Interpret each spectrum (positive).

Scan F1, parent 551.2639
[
[59.063, 4]
[136.939, 2]
[357.048, 2]
[453.168, 37] <C21H31N2O5P2+ (loss of C3H14O3)>
[491.126, 18]
[513.183, 4]
[534.195, 2]
[534.393, 3]
[551.262, 100] <precursor>
]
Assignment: Ion formula probably C24H45N2O8P2+. This ion alone may not settle the call. (p = 0.62). It comes off at 0.9 min.

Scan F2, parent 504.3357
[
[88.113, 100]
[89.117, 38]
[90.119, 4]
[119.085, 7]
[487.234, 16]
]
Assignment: Low-mass fragments fit 119.085 C9H11+, 88.113 C5H14N+. It comes off at 0.6 min.

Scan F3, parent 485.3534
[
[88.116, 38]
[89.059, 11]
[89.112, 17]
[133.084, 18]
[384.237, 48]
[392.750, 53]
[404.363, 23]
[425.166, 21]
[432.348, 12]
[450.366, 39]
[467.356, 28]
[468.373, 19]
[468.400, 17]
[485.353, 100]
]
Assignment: Low-mass fragments fit 89.059 C4H9O2+. It comes off at 1.3 min.

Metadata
Organism or sample type: Homo sapiens
Study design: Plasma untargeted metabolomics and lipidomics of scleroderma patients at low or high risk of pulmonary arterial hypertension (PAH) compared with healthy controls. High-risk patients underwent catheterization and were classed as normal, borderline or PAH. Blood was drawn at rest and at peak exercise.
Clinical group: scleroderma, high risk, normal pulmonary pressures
Treatment: rest
Method: reversed-phase LC-MS, positive mode, QTOF
Material: plasma
Title: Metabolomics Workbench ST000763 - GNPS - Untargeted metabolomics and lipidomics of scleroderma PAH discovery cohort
